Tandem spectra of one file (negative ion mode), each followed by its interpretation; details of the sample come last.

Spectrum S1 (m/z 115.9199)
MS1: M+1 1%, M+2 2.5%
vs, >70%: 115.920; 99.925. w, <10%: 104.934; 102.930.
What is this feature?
Reads as inorganic or metal-containing ion. A better scan would help confirm this. It comes off at 3.5 min. Collision energy 57.

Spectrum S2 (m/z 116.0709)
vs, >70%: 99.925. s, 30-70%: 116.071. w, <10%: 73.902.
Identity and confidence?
Tentative composition C5H10NO2-. A better scan would help confirm this. The spectrum may be mixed. It comes off at 3.5 min. Collision energy 57.

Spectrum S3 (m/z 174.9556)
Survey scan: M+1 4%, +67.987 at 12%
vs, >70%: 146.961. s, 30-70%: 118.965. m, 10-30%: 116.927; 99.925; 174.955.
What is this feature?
Likely calcium adduct ion: CaC3H3O6-. It comes off at 3.5 min. Collision energy 57.

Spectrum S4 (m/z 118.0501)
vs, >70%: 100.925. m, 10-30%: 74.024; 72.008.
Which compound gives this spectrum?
Ion formula C4H8NO3-; adduct and structure open. The spectrum may be mixed. It comes off at 3.5 min. Collision energy 57.

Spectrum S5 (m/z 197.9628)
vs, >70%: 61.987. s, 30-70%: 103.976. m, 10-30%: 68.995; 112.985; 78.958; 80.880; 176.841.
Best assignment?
Likely salt cluster ion: C2NO5F3Na-. It comes off at 3.5 min. Collision energy 57.

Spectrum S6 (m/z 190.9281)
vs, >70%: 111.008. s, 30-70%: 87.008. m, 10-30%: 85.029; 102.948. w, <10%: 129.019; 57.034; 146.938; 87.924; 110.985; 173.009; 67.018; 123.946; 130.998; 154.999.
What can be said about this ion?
Reads as inorganic or metal-containing ion. A better scan would help confirm this. The spectrum may be mixed. It comes off at 3.5 min. Collision energy 57.

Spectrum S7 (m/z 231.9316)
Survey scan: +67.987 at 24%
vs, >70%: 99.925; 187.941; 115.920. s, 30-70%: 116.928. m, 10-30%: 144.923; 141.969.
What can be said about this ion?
Reads as inorganic or metal-containing ion. It comes off at 3.5 min. Collision energy 57.

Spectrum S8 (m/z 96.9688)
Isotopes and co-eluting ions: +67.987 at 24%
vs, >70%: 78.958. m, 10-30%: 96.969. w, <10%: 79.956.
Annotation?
Tentative composition CH2ClO3-. A better scan would help confirm this. It comes off at 3.6 min. Collision energy 57.
Annotated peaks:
  96.969 = CH2ClO3- precursor
  78.958 = CClO2- (H2O lost)

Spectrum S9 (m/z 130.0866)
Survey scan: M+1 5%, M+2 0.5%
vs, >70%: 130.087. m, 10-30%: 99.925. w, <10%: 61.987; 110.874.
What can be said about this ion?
Tentative composition C6H12NO2-. It comes off at 3.6 min. Collision energy 57.

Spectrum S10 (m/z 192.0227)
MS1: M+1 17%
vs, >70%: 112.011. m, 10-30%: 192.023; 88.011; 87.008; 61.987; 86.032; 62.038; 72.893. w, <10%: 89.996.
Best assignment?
Ion formula C6H7O7-; adduct and structure open. The selected precursor is its M+1 isotope peak. It comes off at 3.6 min. Collision energy 57.

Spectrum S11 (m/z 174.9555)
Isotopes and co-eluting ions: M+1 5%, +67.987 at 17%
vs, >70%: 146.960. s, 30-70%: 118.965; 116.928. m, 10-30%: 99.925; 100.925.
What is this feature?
Reads as inorganic or metal-containing ion. It comes off at 3.6 min. Collision energy 57.

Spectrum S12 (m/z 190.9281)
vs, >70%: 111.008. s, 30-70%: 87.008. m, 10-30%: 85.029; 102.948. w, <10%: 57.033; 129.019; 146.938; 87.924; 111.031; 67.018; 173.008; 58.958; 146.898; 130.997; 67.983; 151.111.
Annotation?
Reads as inorganic or metal-containing ion. A better scan would help confirm this. The spectrum may be mixed. It comes off at 3.6 min. Collision energy 57.

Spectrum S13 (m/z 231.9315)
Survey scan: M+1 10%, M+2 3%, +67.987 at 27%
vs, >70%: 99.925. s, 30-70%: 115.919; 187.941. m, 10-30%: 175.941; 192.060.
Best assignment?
Reads as inorganic or metal-containing ion. It comes off at 3.6 min. Collision energy 57.

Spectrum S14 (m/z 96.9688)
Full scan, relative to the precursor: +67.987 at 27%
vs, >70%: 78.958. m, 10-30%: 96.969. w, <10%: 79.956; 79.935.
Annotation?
Tentative composition CH2ClO3-. A better scan would help confirm this. It comes off at 3.6 min. Collision energy 57.
Annotated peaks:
  96.969 = CH2ClO3- precursor
  78.958 = CClO2- (H2O lost)

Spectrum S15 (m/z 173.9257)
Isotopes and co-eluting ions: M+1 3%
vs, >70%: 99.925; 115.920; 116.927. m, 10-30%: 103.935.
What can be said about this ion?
Reads as metal adduct ion. It comes off at 3.6 min. Collision energy 57.

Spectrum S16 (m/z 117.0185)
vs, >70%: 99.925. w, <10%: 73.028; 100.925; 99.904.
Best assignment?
Ion formula C4H5O4-; adduct and structure open. The spectrum may be mixed. It comes off at 3.6 min. Collision energy 57.

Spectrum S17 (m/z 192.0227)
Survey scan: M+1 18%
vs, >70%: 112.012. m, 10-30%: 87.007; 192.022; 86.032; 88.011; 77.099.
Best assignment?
Tentative composition C6H7O7-. The selected precursor is its M+1 isotope peak. It comes off at 3.6 min. Collision energy 57.

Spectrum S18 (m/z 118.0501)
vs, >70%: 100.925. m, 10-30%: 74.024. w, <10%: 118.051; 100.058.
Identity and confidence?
Tentative composition C4H8NO3-. The spectrum may be mixed. It comes off at 3.7 min. Collision energy 57.

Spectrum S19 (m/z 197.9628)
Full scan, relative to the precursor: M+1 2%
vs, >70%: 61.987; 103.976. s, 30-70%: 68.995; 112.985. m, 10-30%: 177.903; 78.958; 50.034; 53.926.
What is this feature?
Likely salt cluster ion: C2NO5F3Na-. It comes off at 3.7 min. Collision energy 57.

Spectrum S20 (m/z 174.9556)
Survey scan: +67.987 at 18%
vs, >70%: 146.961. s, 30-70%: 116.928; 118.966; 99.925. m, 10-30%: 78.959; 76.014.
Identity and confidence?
Reads as inorganic or metal-containing ion. It comes off at 3.7 min. Collision energy 57.

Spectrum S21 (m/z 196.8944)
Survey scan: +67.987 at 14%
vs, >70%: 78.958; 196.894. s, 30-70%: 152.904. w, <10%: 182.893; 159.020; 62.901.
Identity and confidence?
Reads as inorganic or metal-containing ion. It comes off at 3.7 min. Collision energy 57.

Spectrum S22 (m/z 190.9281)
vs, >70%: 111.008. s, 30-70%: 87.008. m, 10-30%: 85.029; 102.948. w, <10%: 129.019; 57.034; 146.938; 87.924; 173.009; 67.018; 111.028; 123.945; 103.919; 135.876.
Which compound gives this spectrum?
Reads as inorganic or metal-containing ion. A better scan would help confirm this. The spectrum may be mixed. It comes off at 3.7 min. Collision energy 57.

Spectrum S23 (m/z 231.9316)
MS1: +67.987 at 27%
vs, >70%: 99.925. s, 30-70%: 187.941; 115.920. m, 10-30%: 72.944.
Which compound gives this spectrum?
Reads as inorganic or metal-containing ion. It comes off at 3.7 min. Collision energy 57.

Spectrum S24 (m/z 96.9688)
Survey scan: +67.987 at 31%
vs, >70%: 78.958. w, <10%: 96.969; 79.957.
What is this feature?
Tentative composition CH2ClO3-. A better scan would help confirm this. It comes off at 3.7 min. Collision energy 57.
Annotated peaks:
  96.969 = CH2ClO3- precursor
  78.958 = CClO2- (H2O lost)

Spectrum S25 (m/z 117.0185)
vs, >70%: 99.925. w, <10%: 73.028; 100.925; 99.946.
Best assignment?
Ion formula C4H5O4-; adduct and structure open. The spectrum may be mixed. It comes off at 3.7 min. Collision energy 57.

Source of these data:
Mass spectrometer: Thermo Q Exactive HF hybrid Orbitrap
Preparation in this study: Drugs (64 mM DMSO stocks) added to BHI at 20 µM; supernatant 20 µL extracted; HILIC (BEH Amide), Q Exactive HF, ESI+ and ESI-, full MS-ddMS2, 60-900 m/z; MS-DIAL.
Sample: medium: Brain Heart Infusion; dose: 20 µM; run type: medium control; material: bacterial growth medium; treatment: vehicle (DMSO)
Dataset: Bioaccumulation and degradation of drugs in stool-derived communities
